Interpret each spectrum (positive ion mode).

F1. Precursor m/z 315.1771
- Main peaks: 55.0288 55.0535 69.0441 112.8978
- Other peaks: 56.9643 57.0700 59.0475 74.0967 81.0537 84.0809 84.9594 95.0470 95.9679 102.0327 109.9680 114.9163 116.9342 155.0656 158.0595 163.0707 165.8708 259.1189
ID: Low-mass fragments fit 84.0809 C5H10N+, 74.0967 C4H12N+, 69.0441 C3H5N2+, 57.0700 C4H9+, 55.0535 C4H7+, 55.0288 C2H3N2+. No formula scored well. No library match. tR 328 s.

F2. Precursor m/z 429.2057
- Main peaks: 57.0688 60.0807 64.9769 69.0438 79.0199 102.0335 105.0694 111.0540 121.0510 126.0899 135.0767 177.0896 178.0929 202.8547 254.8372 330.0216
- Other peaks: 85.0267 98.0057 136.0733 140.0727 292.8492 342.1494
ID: Low-mass fragments fit 105.0694 C8H9+, 102.0335 C7H4N+, 69.0438 C3H5N2+, 60.0807 C3H10N+. No formula scored well. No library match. tR 337 s.

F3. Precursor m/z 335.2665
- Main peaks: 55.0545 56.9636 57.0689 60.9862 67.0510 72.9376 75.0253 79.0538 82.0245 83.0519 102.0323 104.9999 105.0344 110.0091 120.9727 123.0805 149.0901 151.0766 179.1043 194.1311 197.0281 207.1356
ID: Composition C18H36N2NaO2+; not identified further. This ion alone may not settle the call. Much of the strong signal is not assigned to this ion. tR 611 s.

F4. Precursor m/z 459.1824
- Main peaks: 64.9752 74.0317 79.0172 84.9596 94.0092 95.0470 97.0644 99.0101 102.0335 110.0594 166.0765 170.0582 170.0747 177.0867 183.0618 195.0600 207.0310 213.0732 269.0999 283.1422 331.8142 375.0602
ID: Low-mass fragments fit 102.0335 C7H4N+, 97.0644 C6H9O+, 79.0172 C5H3O+. No formula scored well. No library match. tR 309 s.

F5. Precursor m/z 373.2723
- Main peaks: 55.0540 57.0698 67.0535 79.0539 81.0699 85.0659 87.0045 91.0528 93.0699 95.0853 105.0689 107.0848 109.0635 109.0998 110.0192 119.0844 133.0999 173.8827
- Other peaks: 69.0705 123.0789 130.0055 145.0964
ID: Ion formula probably C24H37O3+. tR 546 s.
Annotated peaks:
- 55.0540: C4H7+
- 57.0698: C4H9+
- 67.0535: C5H7+
- 69.0705: C5H9+
- 79.0539: C6H7+
- 81.0699: C6H9+
- 93.0699: C7H9+
- 95.0853: C7H11+
- 105.0689: C8H9+
- 107.0848: C8H11+
- 119.0844: C9H11+
- 133.0999: C10H13+

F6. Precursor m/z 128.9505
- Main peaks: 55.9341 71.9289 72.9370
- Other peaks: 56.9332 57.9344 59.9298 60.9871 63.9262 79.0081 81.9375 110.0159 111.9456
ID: Reads as inorganic or metal-containing ion. tR 396 s.

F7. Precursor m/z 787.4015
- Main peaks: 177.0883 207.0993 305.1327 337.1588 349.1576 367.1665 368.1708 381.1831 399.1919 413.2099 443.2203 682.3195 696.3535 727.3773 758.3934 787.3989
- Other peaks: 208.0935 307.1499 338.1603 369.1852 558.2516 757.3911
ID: Neutral losses: CH2O to 757.3911, C2H4O2 to 727.3773. No formula scored well. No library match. tR 599 s.

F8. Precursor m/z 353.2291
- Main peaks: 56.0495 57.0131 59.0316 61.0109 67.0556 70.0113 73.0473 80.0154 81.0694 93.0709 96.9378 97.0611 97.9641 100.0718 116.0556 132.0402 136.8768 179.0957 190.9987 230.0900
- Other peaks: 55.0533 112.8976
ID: Low-mass fragments fit 81.0694 C6H9+, 56.0495 C3H6N+. No formula scored well. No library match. tR 415 s.

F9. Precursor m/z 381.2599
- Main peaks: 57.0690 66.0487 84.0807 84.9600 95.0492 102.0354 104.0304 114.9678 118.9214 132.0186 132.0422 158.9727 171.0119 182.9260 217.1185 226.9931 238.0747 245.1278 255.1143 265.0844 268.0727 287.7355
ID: Low-mass fragments fit 95.0492 C6H7O+, 84.0807 C5H10N+, 57.0690 C4H9+. Often a marker: 84.0807 (lysine or pipecolate immonium); isomers are possible. No formula scored well. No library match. tR 577 s.

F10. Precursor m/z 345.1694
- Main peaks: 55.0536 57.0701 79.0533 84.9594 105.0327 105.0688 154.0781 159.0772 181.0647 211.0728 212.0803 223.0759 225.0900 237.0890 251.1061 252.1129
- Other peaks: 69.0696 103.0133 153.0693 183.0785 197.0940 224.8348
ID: Composition C20H25O5+; not identified further. Much of the strong signal is not assigned to this ion. tR 627 s.

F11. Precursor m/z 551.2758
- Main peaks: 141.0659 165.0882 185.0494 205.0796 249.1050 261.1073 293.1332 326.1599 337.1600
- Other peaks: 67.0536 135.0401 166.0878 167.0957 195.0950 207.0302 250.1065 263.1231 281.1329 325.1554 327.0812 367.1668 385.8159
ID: Low-mass fragments fit 141.0659 C6H9N2O2+, 67.0536 C5H7+. No formula scored well. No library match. tR 301 s.

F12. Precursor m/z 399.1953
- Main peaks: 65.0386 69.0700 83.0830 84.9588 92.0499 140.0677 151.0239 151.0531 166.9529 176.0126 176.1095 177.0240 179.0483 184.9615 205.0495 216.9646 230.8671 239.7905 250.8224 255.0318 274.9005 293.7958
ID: Low-mass fragments fit 92.0499 C6H6N+, 69.0700 C5H9+, 65.0386 C5H5+. No formula scored well. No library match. tR 316 s.

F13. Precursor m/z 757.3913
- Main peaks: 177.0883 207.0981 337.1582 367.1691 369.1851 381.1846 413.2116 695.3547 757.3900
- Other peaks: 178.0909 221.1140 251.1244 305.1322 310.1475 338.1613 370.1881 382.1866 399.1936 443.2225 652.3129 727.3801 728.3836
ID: Neutral losses: CH2O to 727.3801. Formula candidates: C35H62N2NaO12S+, score 0.15. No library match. tR 586 s.

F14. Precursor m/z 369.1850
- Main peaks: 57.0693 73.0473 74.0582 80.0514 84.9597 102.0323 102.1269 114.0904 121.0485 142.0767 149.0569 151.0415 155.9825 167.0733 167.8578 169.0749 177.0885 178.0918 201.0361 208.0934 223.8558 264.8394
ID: Low-mass fragments fit 102.1269 C6H16N+, 57.0693 C4H9+. No formula scored well. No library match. tR 307 s.

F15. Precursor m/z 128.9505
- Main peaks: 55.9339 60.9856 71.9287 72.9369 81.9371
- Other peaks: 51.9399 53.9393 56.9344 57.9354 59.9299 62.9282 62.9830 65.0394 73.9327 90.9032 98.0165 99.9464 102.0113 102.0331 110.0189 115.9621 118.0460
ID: Reads as inorganic or metal-containing ion. tR 494 s.

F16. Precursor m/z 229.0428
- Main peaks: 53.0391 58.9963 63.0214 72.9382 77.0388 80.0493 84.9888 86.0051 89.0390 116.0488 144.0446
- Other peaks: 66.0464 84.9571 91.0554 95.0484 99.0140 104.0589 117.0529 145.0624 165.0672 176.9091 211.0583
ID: Ion C12H9N2OS+, likely [M+H]+ of C12H8N2OS; structure open. tR 452 s.
Ranked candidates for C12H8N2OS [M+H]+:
- Indothiazinone, O=C(c1nccs1)c1c[nH]c2ccccc12 (0.39)
- not listed (0.61)
Annotated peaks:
- 53.0391: C4H5+ (C8H4N2OS lost)
- 77.0388: C6H5+ (C6H4N2OS lost)
- 86.0051: C3H4NS+ (C9H5NO lost)
- 89.0390: C7H5+ (C5H4N2OS lost)
- 116.0488: C8H6N+ (C4H3NOS lost)
- 144.0446: C9H6NO+ (C3H3NS lost)

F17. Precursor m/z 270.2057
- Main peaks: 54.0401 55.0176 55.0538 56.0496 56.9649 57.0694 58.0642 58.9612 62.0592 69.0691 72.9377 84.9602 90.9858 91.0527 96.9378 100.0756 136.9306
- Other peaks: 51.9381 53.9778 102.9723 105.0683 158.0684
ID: Ion formula probably C15H28NO3+. tR 522 s.
Annotated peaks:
- 55.0176: C3H3O+
- 55.0538: C4H7+
- 56.0496: C3H6N+
- 57.0694: C4H9+
- 58.0642: C3H8N+
- 62.0592: C2H8NO+
- 69.0691: C5H9+
- 100.0756: C5H10NO+ (C10H18O2 lost)

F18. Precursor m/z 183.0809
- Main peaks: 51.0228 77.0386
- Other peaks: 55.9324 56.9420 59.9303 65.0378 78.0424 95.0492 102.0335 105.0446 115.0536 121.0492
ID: Ion C13H11O+, likely [M+H]+ of C13H10O; structure open. tR 549 s.
Ranked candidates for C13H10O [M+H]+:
- Benzophenone, O=C(c1ccccc1)c1ccccc1 (0.22)
- not listed (0.78)
Annotated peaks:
- 51.0228: C4H3+ (C9H8O lost)
- 77.0386: C6H5+ (C7H6O lost)
- 115.0536: C9H7+ (C4H4O lost)

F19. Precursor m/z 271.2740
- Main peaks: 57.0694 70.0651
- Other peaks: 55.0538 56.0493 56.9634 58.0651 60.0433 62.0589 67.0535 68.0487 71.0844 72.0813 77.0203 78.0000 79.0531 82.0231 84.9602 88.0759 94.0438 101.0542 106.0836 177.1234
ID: Ion C16H35N2O+, likely [M+H]+ of C16H34N2O; structure open. tR 472 s.
Annotated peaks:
- 55.0538: C4H7+
- 56.0493: C3H6N+
- 57.0694: C4H9+
- 58.0651: C3H8N+
- 60.0433: C2H6NO+
- 62.0589: C2H8NO+
- 67.0535: C5H7+
- 68.0487: C4H6N+
- 70.0651: C4H8N+
- 71.0844: C5H11+
- 72.0813: C4H10N+ (C12H25NO lost)
- 88.0759: C4H10NO+ (C12H25N lost)

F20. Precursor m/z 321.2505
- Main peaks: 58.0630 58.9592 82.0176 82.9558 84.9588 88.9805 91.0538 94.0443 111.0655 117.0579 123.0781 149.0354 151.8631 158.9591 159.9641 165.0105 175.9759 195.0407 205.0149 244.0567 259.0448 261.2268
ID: Low-mass fragments fit 111.0655 C4H7N4+, 91.0538 C7H7+. Often a marker: 91.0538 (benzyl or tropylium); isomers are possible. No formula scored well. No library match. tR 598 s.

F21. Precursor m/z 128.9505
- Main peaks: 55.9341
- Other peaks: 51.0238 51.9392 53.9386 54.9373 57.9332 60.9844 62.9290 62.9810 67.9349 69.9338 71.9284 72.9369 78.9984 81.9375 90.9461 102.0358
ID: Reads as inorganic or metal-containing ion. tR 550 s.

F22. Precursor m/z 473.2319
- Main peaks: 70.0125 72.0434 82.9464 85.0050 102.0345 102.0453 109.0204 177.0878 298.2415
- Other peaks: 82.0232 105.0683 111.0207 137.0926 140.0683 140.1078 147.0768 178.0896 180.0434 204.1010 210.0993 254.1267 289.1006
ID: No formula scored well. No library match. tR 426 s.

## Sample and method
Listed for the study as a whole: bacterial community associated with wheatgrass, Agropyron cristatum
Instrument: Agilent iFunnel 6550 Q-ToF LC/MS System
Study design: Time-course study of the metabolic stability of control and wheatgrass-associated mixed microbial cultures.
Material: mixed microbial culture
Dataset: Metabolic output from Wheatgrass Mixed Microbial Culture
Keywords: stability, MMC
